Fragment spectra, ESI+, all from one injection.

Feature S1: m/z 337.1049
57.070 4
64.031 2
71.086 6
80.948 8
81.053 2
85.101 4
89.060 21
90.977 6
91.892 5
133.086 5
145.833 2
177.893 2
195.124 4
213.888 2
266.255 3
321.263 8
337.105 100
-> Tentative composition C18H18NaO5+. Another ion of the same compound would help confirm this. Elutes at 303 s.

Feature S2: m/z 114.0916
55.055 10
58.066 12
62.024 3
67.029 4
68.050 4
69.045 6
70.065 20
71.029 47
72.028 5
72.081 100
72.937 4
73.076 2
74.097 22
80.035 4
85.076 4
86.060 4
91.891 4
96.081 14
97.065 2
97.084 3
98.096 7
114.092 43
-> Likely formula C6H11NO ([M+H]+, ion C6H12NO+). Elutes at 308 s.
Possible structures for C6H11NO [M+H]+ (probability): 3-iminohexan-2-one, CCCC(=N)C(C)=O: 0.08 | 2-Acetylpyrrolidine, CC(=O)C1CCCN1: 0.05 | 5-iminohexan-2-one, CC(=N)CCC(C)=O: 0.03 | not listed: 0.84
Peak formulas, by exact mass: 55.055 = C4H7+ | 58.066 = C3H8N+ | 70.065 = C4H8N+ | 72.081 = C4H10N+ | 86.060 = C4H8NO+ | 96.081 = C6H10N+ | 114.092 = C6H12NO+ (precursor)

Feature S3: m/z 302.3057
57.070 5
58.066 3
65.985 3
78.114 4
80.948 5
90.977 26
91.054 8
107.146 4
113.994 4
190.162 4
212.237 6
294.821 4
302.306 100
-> Tentative composition C18H40NO2+. A better scan would help confirm this. Elutes at 311 s.

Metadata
Species: Homo sapiens
Instrument: Q Exactive
Material: serum
Project: U19 T1000 Serum Untargeted Metabolomics
Tags: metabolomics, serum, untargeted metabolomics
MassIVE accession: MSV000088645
